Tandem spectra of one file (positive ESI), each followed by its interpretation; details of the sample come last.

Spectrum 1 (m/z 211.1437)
{"peakList": [[126.091, 1.000, "C7H12NO+ (loss of C4H7NO)"], [211.144, 0.827, "C11H19N2O2+ precursor"], [193.134, 0.146, "C11H17N2O+ (loss of H2O)"], [98.060, 0.100, "C5H8NO+"], [84.960, 0.073], [188.990, 0.053]]}
-> Tentatively 1-[3-(2-oxopyrrolidin-1-yl)propyl]pyrrolidin-2-one, O=C1CCCN1CCCN1CCCC1=O (C11H18N2O2, [M+H]+). Estimated probability 0.61. tR 1.7 min.
Chance of each structure for C11H18N2O2 [M+H]+: 1-[3-(2-oxopyrrolidin-1-yl)propyl]pyrrolidin-2-one, O=C1CCCN1CCCN1CCCC1=O: 61%; not listed: 39%

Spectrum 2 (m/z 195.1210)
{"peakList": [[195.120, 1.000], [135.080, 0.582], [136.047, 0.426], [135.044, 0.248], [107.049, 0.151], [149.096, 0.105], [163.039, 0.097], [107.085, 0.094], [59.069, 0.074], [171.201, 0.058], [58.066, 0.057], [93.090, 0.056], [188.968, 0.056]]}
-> Ion formula probably C11H16NO2+. What was isolated is the M+1 isotope of that ion. Estimated probability 0.67. tR 1.8 min.

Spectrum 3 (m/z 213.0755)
{"peakList": [[155.070, 1.000, "C8H11O3+ (loss of C2H2O2)"], [140.047, 0.956, "C7H8O3+•"], [163.039, 0.874, "C9H7O3+ (loss of CH6O2)"], [107.049, 0.623, "C7H7O+"], [135.044, 0.223, "C8H7O2+ methylenedioxybenzyl or methoxybenzoyl"], [167.070, 0.198, "C9H11O3+ (loss of CH2O2)"], [123.044, 0.151, "C7H7O2+ (loss of C3H6O3)"], [213.074, 0.136, "C10H13O5+ precursor"], [88.075, 0.102], [195.065, 0.086, "C10H11O4+ (loss of H2O)"], [112.112, 0.084], [153.091, 0.081], [59.065, 0.070], [76.962, 0.060], [58.978, 0.053]]}
-> [M+H]+ of C10H12O5, probably Danielone, COc1cc(C(=O)CO)cc(OC)c1O. Estimated probability 0.75. tR 1.8 min.
Chance of each structure for C10H12O5 [M+H]+: Danielone, COc1cc(C(=O)CO)cc(OC)c1O: 75%; not listed: 25%

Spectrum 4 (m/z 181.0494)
{"peakList": [[181.049, 1.000, "C9H9O4+ precursor"], [163.111, 0.131], [135.080, 0.122], [121.065, 0.119], [171.065, 0.119], [93.070, 0.106, "C7H9+ (loss of C2O4)"], [95.049, 0.088, "C6H7O+ (loss of C3H2O3)"], [125.059, 0.085, "C7H9O2+ (loss of C2O2)"], [123.044, 0.071, "C7H7O2+ (loss of C2H2O2)"], [163.076, 0.069], [111.044, 0.066, "C6H7O2+ (loss of C3H2O2)"], [142.027, 0.063, "C6H6O4+•"], [111.081, 0.062], [67.055, 0.061, "C5H7+"], [97.065, 0.059, "C6H9O+ (loss of C3O3)"], [112.911, 0.057], [110.036, 0.057, "C6H6O2+•"], [123.081, 0.054], [79.054, 0.052, "C6H7+"], [107.049, 0.051, "C7H7O+ (loss of C2H2O3)"], [61.053, 0.050], [107.086, 0.050], [65.039, 0.046, "C5H5+"], [78.902, 0.045]]}
-> The ion is C9H9O4+. Estimated probability 0.94. tR 1.8 min.
Chance of each structure for C9H8O4 [M+H]+: COc1cc(O)c2c(c1)COC2=O: 8%; 6-Hydroxy-7-methoxyphthalide, COc1c(O)ccc2c1C(=O)OC2: 8%; 7-Hydroxy-6-methoxyphthalide, COc1ccc2c(c1O)C(=O)OC2: 5%; not listed: 79%

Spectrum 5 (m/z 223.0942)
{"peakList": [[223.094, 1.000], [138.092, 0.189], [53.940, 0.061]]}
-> Ion formula probably C10H16NaO4+. This scan alone may not settle the call. tR 1.9 min.

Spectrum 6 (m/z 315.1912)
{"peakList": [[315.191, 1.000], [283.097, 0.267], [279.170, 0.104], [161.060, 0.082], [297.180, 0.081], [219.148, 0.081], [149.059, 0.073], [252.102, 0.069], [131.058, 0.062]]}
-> Losses from the precursor: H2O to 297.180, 2 H2O to 279.170. No formula scored well. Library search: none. tR 1.9 min.

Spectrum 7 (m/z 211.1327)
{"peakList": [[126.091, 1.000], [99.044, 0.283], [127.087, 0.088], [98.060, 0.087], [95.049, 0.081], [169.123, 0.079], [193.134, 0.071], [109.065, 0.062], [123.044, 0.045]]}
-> Ion C12H19O3+, likely [M+H]+ of C12H18O3; structure open. tR 1.9 min.

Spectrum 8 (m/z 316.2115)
{"peakList": [[102.091, 1.000, "C5H12NO+"], [316.214, 0.383, "C16H30NO5+ precursor"], [123.117, 0.238, "C9H15+"], [62.060, 0.090, "C2H8NO+"], [81.070, 0.079, "C6H9+"], [115.039, 0.054, "C5H7O3+"], [216.123, 0.045, "C10H18NO4+"]]}
-> Ion C16H30NO5+, likely [M+H]+ of C16H29NO5; structure open. Estimated probability 0.88. tR 1.9 min.
Chance of each structure for C16H29NO5 [M+H]+: COC(=O)CCC(=O)OCCN1C(C)(C)CC(O)CC1(C)C: 11%; CC1(C)CC(OC(=O)CCCC(=O)O)CC(C)(C)N1CCO (in silico): 3%; COC(=O)CCC(=O)OC1CC(C)(C)N(CCO)C(C)(C)C1 (in silico): 3%; not listed: 83%

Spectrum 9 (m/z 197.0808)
{"peakList": [[151.039, 1.000, "C8H7O3+ (loss of C2H6O)"], [179.070, 0.297, "C10H11O3+ (loss of H2O)"], [73.029, 0.274, "C3H5O2+"], [125.060, 0.232, "C7H9O2+ (loss of C3H4O2)"], [197.081, 0.074, "C10H13O4+ precursor"], [137.059, 0.041, "C8H9O2+ (loss of C2H4O2)"]]}
-> Tentatively beta-Hydroxypropiovanillone, COc1cc(C(=O)CCO)ccc1O (C10H12O4, [M+H]+). Likely class: Organooxygen compounds. Estimated probability 0.58. tR 2.0 min.
Chance of each structure for C10H12O4 [M+H]+: beta-Hydroxypropiovanillone, COc1cc(C(=O)CCO)ccc1O: 58%; 3-hydroxy-1-(3-hydroxy-4-methoxyphenyl)propan-1-one, COc1ccc(C(=O)CCO)cc1O: 3%; not listed: 39%

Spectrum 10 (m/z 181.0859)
{"peakList": [[181.085, 1.000, "C10H13O3+ precursor"], [171.065, 0.890], [163.075, 0.752, "C10H11O2+ (loss of H2O)"], [135.080, 0.723, "C9H11O+ (loss of CH2O2)"], [95.049, 0.550, "C6H7O+ (loss of C4H6O2)"], [65.039, 0.458, "C5H5+"], [106.037, 0.419], [99.044, 0.402, "C5H7O2+ (loss of C5H6O)"], [85.029, 0.381, "C4H5O2+ (loss of C6H8O)"], [110.036, 0.277, "C6H6O2+•"], [97.065, 0.261, "C6H9O+ (loss of C4H4O2)"], [121.065, 0.221, "C8H9O+ (loss of C2H4O2)"], [93.070, 0.216, "C7H9+ (loss of C3H4O3)"], [105.034, 0.213, "C7H5O+ (loss of C3H8O2)"], [125.060, 0.212, "C7H9O2+ (loss of C3H4O)"], [142.026, 0.206], [67.055, 0.201, "C5H7+"], [153.091, 0.200, "C9H13O2+ (loss of CO)"], [111.044, 0.191, "C6H7O2+ (loss of C4H6O)"], [107.086, 0.159, "C8H11+ (loss of C2H2O3)"], [111.080, 0.140, "C7H11O+ (loss of C3H2O2)"], [72.081, 0.137], [82.041, 0.136], [123.044, 0.128, "C7H7O2+ (loss of C3H6O)"], [138.031, 0.128, "C7H6O3+•"], [83.049, 0.115, "C5H7O+ (loss of C5H6O2)"], [139.075, 0.101, "C8H11O2+ (loss of C2H2O)"], [93.034, 0.099, "C6H5O+ (loss of C4H8O2)"]]}
-> The ion is C10H13O3+. Estimated probability 1.00. tR 2.1 min.

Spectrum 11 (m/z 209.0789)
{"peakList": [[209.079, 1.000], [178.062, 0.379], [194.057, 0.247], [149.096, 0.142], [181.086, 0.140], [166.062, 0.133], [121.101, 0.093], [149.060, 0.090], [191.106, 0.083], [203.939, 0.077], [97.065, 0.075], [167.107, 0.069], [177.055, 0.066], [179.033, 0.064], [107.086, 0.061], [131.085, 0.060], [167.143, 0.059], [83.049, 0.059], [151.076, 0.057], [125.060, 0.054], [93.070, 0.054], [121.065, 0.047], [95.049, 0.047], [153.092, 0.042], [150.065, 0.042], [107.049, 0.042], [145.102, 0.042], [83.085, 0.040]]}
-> Small ions: 131.085 C10H11+, 125.060 C7H9O2+, 121.101 C9H13+, 107.086 C8H11+, 97.065 C6H9O+, 95.049 C6H7O+, 93.070 C7H9+, 83.085 C6H11+, 83.049 C5H7O+. No formula scored well. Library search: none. tR 2.1 min.

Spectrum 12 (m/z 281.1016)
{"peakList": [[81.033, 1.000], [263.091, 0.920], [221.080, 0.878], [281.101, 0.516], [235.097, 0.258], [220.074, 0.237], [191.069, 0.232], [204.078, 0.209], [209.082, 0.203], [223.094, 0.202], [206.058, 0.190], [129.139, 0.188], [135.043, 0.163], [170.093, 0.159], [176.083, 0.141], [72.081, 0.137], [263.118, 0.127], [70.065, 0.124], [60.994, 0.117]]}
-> Losses from the precursor: H2O to 263.091, CH2O2 to 235.097, C2H4O2 to 221.080, C6H10O4 to 135.043. Small ions: 129.139 C7H17N2+, 81.033 C5H5O+, 72.081 C4H10N+, 70.065 C4H8N+. No formula scored well. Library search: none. tR 2.2 min.

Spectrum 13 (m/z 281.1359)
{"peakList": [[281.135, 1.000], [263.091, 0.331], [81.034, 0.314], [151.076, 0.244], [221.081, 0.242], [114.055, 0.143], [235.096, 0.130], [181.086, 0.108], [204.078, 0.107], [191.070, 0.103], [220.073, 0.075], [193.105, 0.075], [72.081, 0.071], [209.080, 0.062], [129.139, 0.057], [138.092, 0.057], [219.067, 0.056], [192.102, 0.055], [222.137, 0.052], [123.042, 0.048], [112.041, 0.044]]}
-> The ion is C13H22NaO5+. This ion alone may not settle the call. tR 2.2 min.

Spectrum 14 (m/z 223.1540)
{"peakList": [[89.060, 1.000, "C4H9O2+"], [73.065, 0.912, "C4H9O+"], [117.091, 0.769, "C6H13O2+"], [123.081, 0.356, "C8H11O+"], [133.085, 0.307, "C6H13O3+ (loss of C4H10O2)"], [152.071, 0.253], [137.096, 0.197, "C9H13O+ (loss of CH10O4)"], [163.111, 0.169], [165.092, 0.163], [205.123, 0.124], [135.080, 0.123, "C9H11O+ (loss of CH12O4)"], [223.151, 0.098], [93.070, 0.077, "C7H9+"], [95.049, 0.075, "C6H7O+"], [109.065, 0.073, "C7H9O+"], [95.085, 0.070, "C7H11+"], [67.942, 0.064], [71.049, 0.060, "C4H7O+"], [87.044, 0.059, "C4H7O2+"], [75.057, 0.055], [70.957, 0.054]]}
-> [M+H]+ of C10H22O5, probably 3,6,9,12-Tetraoxatetradecan-1-ol, CCOCCOCCOCCOCCO. Likely class: Organooxygen compounds. Estimated probability 0.72. tR 2.3 min.
Chance of each structure for C10H22O5 [M+H]+: 3,6,9,12-Tetraoxatetradecan-1-ol, CCOCCOCCOCCOCCO: 72%; not listed: 28%

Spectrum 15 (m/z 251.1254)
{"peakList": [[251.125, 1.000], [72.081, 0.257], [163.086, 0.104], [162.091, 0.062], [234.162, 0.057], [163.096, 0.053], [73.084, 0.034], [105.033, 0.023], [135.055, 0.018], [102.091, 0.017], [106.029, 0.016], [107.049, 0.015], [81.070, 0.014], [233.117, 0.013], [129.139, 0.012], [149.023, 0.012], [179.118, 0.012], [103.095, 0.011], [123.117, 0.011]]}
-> Ion formula probably C12H20NaO4+. This scan alone may not settle the call. tR 2.3 min.

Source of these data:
Source given for the study: environmental samples
Instrument: Q Exactive
Study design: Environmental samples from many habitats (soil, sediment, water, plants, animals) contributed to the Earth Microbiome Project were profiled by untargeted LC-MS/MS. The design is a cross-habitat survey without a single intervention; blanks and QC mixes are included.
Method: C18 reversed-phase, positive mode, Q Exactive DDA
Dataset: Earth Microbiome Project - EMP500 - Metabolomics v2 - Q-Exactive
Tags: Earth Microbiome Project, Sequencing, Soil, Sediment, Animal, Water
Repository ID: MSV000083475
